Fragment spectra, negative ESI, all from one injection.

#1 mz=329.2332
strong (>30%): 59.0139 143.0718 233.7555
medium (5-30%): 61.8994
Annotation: Ion formula probably C18H33O5-. Confidence 0.85. The spectrum may be mixed. It comes off at 19.0 min. CE 30.
Peak assignments: 59.0139 C2H3O2- | 143.0718 C7H11O3-

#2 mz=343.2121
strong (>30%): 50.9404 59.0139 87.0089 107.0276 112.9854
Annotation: Composition C18H31O6-; not identified further. The spectrum may be mixed. It comes off at 19.4 min. CE 30.

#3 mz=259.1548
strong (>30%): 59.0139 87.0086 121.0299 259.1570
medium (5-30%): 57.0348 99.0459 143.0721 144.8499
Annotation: No confident formula. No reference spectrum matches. The spectrum may be mixed. It comes off at 19.9 min. CE 30.

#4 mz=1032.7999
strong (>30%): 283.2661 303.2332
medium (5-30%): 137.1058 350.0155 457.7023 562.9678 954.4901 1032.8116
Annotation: Ion formula probably C61H111NO9P-. A better scan would help confirm this. It comes off at 19.9 min. CE 30.

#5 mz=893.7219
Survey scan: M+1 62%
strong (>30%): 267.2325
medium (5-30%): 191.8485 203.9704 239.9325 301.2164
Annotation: Ion formula probably C57H97O7-. It comes off at 20.3 min. CE 30.
Peak assignments: 267.2325 C17H31O2- | 301.2164 C20H29O2-

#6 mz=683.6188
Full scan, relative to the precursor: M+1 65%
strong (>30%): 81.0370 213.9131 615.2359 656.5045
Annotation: Ion formula probably C42H83O6-. Much of the strong signal is not assigned to this ion. It comes off at 19.9 min. CE 30.

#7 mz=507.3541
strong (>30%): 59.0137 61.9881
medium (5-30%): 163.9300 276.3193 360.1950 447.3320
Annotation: Tentative formulas, best first: C27H47N4O5- (score 0.20, explains 58%). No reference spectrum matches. The spectrum may be mixed. It comes off at 20.1 min. CE 30.

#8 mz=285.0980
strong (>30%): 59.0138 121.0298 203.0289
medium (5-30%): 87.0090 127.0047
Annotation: Ion formula probably C13H17O7-. This ion alone may not settle the call. Confidence 0.61. The spectrum may be mixed. It comes off at 20.1 min. CE 30.
Peak assignments: 59.0138 C2H3O2- | 87.0090 C3H3O3- | 121.0298 C7H5O2-

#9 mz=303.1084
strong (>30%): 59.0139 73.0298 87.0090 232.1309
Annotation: Ion formula probably C13H19O8-. A better scan would help confirm this. Confidence 0.89. The spectrum may be mixed. It comes off at 20.1 min. CE 30.
Peak assignments: 59.0139 C2H3O2- | 73.0298 C3H5O2- | 87.0090 C3H3O3-

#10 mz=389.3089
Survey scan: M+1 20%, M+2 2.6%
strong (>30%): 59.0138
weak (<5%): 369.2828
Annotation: Tentative formulas, best first: C22H45O3S- (score 0.87, explains 85%). If right, neutral C22H46O3S, [M-H]-. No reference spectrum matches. It comes off at 19.5 min. CE 30.

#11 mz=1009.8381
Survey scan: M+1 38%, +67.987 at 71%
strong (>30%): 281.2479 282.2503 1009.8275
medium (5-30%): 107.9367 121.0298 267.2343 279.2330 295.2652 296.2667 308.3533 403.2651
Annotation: Ion formula probably C60H115NO8P-. It comes off at 20.1 min. CE 30.

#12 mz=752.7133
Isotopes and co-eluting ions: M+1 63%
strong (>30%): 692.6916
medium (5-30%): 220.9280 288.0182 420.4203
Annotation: Likely the lipid Cer 46:0;O2 (C46H93NO3, [M+HCOO]-). Confidence 0.72. It comes off at 20.2 min. CE 30.
Peak assignments: 420.4203 C28H54NO- | 692.6916 C45H90NO3- loss of C2H4O2

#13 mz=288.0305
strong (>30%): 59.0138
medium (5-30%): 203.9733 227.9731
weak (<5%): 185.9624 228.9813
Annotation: Tentative formulas, best first: C11H12Cl2N3O2- (score 0.10, explains 90%). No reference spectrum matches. The spectrum may be mixed. It comes off at 19.4 min. CE 30.

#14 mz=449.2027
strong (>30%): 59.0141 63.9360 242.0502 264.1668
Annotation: Ion formula probably C20H33O11-. This ion alone may not settle the call. Much of the strong signal is not assigned to this ion. The spectrum may be mixed. It comes off at 19.2 min. CE 30.

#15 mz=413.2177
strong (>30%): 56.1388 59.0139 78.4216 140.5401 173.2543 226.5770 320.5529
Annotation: Composition C21H33O8-; not identified further. This ion alone may not settle the call. Much of the strong signal is not assigned to this ion. The spectrum may be mixed. It comes off at 20.2 min. CE 30.

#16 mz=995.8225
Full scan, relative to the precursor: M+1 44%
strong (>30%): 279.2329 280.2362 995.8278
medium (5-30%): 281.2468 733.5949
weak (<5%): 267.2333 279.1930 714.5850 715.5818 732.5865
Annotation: Tentatively CCCCCCC=CCCCCCCCCCC(=O)OC(COC=CCCCCCCCCCCCCCCCCCCCCCCCCCC)COP(=O)(O)OCCNC(=O)CCCCCCC or a related isomer (C59H114NO8P, [M-H]-). What was isolated is the M+1 isotope of that ion. Confidence 0.52. It comes off at 20.3 min. CE 30.

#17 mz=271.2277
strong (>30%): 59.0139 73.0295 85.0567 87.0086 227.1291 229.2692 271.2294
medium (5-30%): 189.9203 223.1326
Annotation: Ion formula probably C16H31O3-. The spectrum may be mixed. It comes off at 20.0 min. CE 30.

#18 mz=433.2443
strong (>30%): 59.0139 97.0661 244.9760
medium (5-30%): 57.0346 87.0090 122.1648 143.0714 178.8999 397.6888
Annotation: Ion formula probably C21H37O9-. This ion alone may not settle the call. Confidence 0.72. The spectrum may be mixed. It comes off at 19.2 min. CE 30.
Peak assignments: 57.0346 C3H5O- | 59.0139 C2H3O2- | 87.0090 C3H3O3- | 97.0661 C6H9O- | 143.0714 C7H11O3-

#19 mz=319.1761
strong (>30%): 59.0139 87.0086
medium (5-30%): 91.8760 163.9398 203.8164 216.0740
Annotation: Ion formula probably C15H27O7-. This ion alone may not settle the call. Confidence 0.87. The spectrum may be mixed. It comes off at 19.9 min. CE 30.
Peak assignments: 59.0139 C2H3O2- | 87.0086 C3H3O3-

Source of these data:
Organism or sample type: Caenorhabditis elegans
Mass spectrometer: Thermo Orbitrap ID-X Tribrid
Preparation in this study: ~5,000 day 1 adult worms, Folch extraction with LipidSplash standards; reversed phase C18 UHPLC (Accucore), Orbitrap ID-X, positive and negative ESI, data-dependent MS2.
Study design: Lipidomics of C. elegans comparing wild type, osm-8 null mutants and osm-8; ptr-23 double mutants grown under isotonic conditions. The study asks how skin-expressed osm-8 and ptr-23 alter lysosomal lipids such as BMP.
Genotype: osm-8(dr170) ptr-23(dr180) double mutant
Method: negative mode lipidomics, C18
Medium: NGM plates with OP50, 51 mM NaCl
Time: day 1 adult
Material: whole worms (day 1 adults)
Title: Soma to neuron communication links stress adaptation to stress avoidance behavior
